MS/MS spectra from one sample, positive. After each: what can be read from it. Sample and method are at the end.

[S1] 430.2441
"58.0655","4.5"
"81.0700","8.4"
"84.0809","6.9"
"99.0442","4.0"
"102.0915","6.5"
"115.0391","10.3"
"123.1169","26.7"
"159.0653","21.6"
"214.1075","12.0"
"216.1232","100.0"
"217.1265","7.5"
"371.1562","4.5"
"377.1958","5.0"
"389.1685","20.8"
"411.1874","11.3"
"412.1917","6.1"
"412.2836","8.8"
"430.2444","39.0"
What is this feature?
[M+H]+ of C21H35NO8, probably COC(=O)CCC(=O)OCCN1C(C)(C)CC(OC(=O)CCC(=O)OC)CC1(C)C. Estimated probability 0.74. Retention time: 3.5 min.
Structure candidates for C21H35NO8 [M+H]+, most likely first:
  COC(=O)CCC(=O)OCCN1C(C)(C)CC(OC(=O)CCC(=O)OC)CC1(C)C 0.74
  not listed 0.26
Annotated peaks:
  58.0655 C3H8N+
  81.0700 C6H9+
  84.0809 C5H10N+ tetrahydropyridinium (piperidine type)
  99.0442 C5H7O2+
  102.0915 C5H12NO+
  115.0391 C5H7O3+ (*C(=O)CCC(=O)OC)
  123.1169 C9H15+
  159.0653 C7H11O4+ (*CCOC(=O)CCC(=O)OC)
  214.1075 C10H16NO4+
  216.1232 C10H18NO4+
  377.1958 C21H29O6+ loss of 2 H2O + NH3
  430.2444 C21H36NO8+ (precursor)

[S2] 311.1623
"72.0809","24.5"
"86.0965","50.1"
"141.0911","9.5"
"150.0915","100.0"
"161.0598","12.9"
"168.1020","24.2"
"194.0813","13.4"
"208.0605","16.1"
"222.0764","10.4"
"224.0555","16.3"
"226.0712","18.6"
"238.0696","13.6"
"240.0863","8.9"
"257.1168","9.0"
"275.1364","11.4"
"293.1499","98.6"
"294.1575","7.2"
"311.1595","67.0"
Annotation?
By mass alone: 150.0915 C9H12NO+, 141.0911 C8H13O2+, 86.0965 C5H12N+, 72.0809 C4H10N+. Possible markers: 86.0965 (leucine or isoleucine immonium). Retention time: 3.5 min.

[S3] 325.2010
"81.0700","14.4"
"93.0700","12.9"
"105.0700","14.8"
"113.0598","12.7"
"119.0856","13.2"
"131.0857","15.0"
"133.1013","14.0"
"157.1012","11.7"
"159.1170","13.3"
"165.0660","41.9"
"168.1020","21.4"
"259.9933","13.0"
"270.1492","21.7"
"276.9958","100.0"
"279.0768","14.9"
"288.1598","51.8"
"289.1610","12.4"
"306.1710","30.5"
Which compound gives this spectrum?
Tentative composition C18H29O5+. A better scan would help confirm this. Much of the strong signal is not assigned to this ion. Retention time: 3.5 min.

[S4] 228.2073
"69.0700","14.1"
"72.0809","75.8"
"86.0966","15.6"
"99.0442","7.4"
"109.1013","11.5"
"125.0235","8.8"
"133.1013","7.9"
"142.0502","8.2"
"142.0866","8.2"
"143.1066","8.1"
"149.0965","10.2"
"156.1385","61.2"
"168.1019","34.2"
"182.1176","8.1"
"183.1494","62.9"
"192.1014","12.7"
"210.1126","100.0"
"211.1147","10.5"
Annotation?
Composition C12H26N3O+; not identified further. A better scan would help confirm this. Estimated probability 0.94. Retention time: 3.5 min.
Annotated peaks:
  69.0700 C5H9+
  72.0809 C4H10N+
  86.0966 C5H12N+
  109.1013 C8H13+
  156.1385 C9H18NO+ loss of C3H8N2
  183.1494 C10H19N2O+ loss of C2H7N

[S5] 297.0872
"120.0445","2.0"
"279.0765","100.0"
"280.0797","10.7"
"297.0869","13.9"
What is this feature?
Likely formula C16H12N2O4 ([M+H]+, ion C16H13N2O4+). Estimated probability 0.76. Retention time: 3.5 min.
Structure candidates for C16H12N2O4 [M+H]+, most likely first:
  3-hydroxy-3-(3-hydroxy-2-oxo-1H-indol-3-yl)-1H-indol-2-one, O=C1Nc2ccccc2C1(O)C1(O)C(=O)Nc2ccccc21 0.13
  not listed 0.87
Annotated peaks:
  279.0765 C16H11N2O3+ loss of H2O
  297.0869 C16H13N2O4+ (precursor)

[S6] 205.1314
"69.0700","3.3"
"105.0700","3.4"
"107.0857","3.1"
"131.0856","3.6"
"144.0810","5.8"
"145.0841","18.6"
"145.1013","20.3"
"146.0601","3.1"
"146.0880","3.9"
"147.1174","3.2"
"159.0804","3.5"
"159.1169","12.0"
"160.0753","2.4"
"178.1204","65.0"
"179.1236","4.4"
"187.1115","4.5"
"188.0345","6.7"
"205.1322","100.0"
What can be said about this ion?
Tentative composition C10H18N2NaO+. A better scan would help confirm this. Estimated probability 0.83. Retention time: 3.5 min.
Annotated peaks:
  69.0700 C5H9+
  105.0700 C8H9+
  107.0857 C8H11+ loss of C2H7N2NaO
  131.0856 C10H11+ loss of H7N2NaO
  178.1204 C9H17NNaO+ loss of HCN
  205.1322 C10H18N2NaO+ (precursor)

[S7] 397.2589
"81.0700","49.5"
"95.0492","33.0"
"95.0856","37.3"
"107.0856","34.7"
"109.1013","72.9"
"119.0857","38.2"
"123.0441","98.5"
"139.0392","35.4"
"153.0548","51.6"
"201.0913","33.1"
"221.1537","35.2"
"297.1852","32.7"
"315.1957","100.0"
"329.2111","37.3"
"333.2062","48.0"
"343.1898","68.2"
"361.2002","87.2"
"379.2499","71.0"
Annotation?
Likely formula C22H36O6 ([M+H]+, ion C22H37O6+). Estimated probability 0.82. Retention time: 3.5 min.
Annotated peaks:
  81.0700 C6H9+
  95.0492 C6H7O+
  95.0856 C7H11+
  107.0856 C8H11+
  109.1013 C8H13+
  119.0857 C9H11+
  123.0441 C7H7O2+
  139.0392 C7H7O3+
  153.0548 C8H9O3+
  201.0913 C13H13O2+
  221.1537 C14H21O2+
  297.1852 C20H25O2+
  315.1957 C20H27O3+ loss of C2H10O3
  329.2111 C21H29O3+ loss of CH8O3
  333.2062 C20H29O4+ loss of C2H8O2

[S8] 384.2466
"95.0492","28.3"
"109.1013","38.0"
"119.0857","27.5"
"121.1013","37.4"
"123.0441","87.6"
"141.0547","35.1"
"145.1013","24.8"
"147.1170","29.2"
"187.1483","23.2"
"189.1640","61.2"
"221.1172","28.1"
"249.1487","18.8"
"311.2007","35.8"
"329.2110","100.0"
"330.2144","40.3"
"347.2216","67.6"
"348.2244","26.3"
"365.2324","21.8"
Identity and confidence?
Tentative composition C21H35O6+. The selected precursor is its M+1 isotope peak. Estimated probability 0.64. Retention time: 3.5 min.

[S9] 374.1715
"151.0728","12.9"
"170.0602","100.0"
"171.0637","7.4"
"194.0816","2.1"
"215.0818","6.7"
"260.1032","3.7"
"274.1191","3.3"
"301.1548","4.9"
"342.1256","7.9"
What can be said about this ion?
Tentative composition C19H24N3O5+. Estimated probability 0.77. Retention time: 3.6 min.
Annotated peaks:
  170.0602 C11H8NO+
  215.0818 C12H11N2O2+
  301.1548 C17H21N2O3+ loss of C2H3NO2

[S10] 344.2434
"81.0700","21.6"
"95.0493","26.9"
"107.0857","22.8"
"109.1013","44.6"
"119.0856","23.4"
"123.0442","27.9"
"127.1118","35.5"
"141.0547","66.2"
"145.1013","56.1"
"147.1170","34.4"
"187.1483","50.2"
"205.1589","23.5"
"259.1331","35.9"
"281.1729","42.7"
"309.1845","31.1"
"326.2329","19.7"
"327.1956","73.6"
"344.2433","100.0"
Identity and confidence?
Likely formula C18H33NO5 ([M+H]+, ion C18H34NO5+). Likely class: Fatty Acyls. A better scan would help confirm this. Estimated probability 0.88. Retention time: 3.6 min.
Annotated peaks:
  81.0700 C6H9+
  95.0493 C6H7O+
  107.0857 C8H11+
  109.1013 C8H13+
  119.0856 C9H11+
  123.0442 C7H7O2+
  127.1118 C8H15O+
  141.0547 C7H9O3+
  145.1013 C11H13+
  147.1170 C11H15+
  187.1483 C14H19+
  326.2329 C18H32NO4+ loss of H2O
  344.2433 C18H34NO5+ (precursor)

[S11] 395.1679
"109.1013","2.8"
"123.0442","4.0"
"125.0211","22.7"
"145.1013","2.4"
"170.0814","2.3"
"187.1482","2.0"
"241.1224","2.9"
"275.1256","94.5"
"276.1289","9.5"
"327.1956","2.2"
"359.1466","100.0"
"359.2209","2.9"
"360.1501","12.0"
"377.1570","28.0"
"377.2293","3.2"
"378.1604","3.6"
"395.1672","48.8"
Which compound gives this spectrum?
Likely formula C18H28O8 ([M+Na]+, ion C18H28NaO8+). Estimated probability 0.82. Retention time: 3.6 min.
Annotated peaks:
  123.0442 C7H7O2+
  125.0211 C4H6NaO3+
  275.1256 C14H20NaO4+
  377.1570 C18H26NaO7+ loss of H2O
  395.1672 C18H28NaO8+ (precursor)

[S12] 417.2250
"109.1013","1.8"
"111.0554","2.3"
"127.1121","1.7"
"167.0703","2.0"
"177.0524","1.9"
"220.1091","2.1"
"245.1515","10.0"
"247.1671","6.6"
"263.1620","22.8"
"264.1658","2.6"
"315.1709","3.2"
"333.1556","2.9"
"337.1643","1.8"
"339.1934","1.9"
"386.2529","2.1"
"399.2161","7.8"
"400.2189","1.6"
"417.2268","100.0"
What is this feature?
Likely formula C22H34O6 ([M+Na]+, ion C22H34NaO6+). Estimated probability 0.86. Retention time: 3.6 min.
Annotated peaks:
  109.1013 C8H13+
  127.1121 C8H15O+
  167.0703 C9H11O3+
  177.0524 C8H10NaO3+
  245.1515 C14H22NaO2+
  247.1671 C14H24NaO2+
  263.1620 C14H24NaO3+
  337.1643 C18H25O6+ loss of C4H9Na
  339.1934 C20H28NaO3+ loss of C2H6O3
  417.2268 C22H34NaO6+ (precursor)

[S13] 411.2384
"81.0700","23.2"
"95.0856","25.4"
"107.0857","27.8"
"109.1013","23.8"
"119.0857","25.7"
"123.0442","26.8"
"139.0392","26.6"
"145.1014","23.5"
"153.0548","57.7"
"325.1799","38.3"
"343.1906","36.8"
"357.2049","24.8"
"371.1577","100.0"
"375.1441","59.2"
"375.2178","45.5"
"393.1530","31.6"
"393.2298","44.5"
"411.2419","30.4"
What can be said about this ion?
Likely formula C22H34O7 ([M+H]+, ion C22H35O7+). Estimated probability 0.93. Retention time: 3.6 min.
Annotated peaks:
  81.0700 C6H9+
  95.0856 C7H11+
  107.0857 C8H11+
  109.1013 C8H13+
  119.0857 C9H11+
  123.0442 C7H7O2+
  139.0392 C7H7O3+
  145.1014 C11H13+
  153.0548 C8H9O3+
  325.1799 C21H25O3+ loss of CH10O4
  343.1906 C21H27O4+ loss of CH8O3
  375.2178 C22H31O5+ loss of 2 H2O
  411.2419 C22H35O7+ (precursor)

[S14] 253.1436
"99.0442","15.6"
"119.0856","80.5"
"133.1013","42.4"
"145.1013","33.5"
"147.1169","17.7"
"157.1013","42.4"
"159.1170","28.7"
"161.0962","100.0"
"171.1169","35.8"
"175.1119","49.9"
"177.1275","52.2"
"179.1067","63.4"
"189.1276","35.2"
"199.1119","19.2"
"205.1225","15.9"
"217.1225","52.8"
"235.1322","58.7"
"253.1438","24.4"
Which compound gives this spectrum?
Likely formula C14H20O4 ([M+H]+, ion C14H21O4+). Estimated probability 0.75. Retention time: 3.6 min.
Annotated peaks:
  99.0442 C5H7O2+
  119.0856 C9H11+
  133.1013 C10H13+
  145.1013 C11H13+
  147.1169 C11H15+
  157.1013 C12H13+ loss of C2H8O4
  159.1170 C12H15+ loss of C2H6O4
  161.0962 C11H13O+ loss of C3H8O3
  171.1169 C13H15+ loss of CH6O4
  175.1119 C12H15O+ loss of C2H6O3
  177.1275 C12H17O+ loss of C2H4O3
  179.1067 C11H15O2+ loss of C3H6O2
  189.1276 C13H17O+ loss of CH2O2 + H2O
  199.1119 C14H15O+ loss of 3 H2O
  205.1225 C13H17O2+ loss of CH4O2
  217.1225 C14H17O2+ loss of 2 H2O
  235.1322 C14H19O3+ loss of H2O
  253.1438 C14H21O4+ (precursor)

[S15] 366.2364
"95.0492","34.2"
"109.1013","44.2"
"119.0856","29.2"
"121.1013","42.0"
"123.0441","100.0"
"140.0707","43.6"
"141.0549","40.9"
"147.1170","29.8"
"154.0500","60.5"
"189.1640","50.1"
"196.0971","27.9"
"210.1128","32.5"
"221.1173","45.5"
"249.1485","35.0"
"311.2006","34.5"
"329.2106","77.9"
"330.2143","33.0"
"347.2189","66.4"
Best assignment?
Likely formula C21H32O5 ([M+H]+, ion C21H33O5+). The selected precursor is its M+1 isotope peak. Estimated probability 0.73. Retention time: 3.6 min.

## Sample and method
Organism or sample type: Alternaria
Acquired on: Q Exactive
Run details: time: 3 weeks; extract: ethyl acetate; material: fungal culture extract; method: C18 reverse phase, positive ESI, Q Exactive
Data set: Chemical and Genetic Fungal Diversity
Accession: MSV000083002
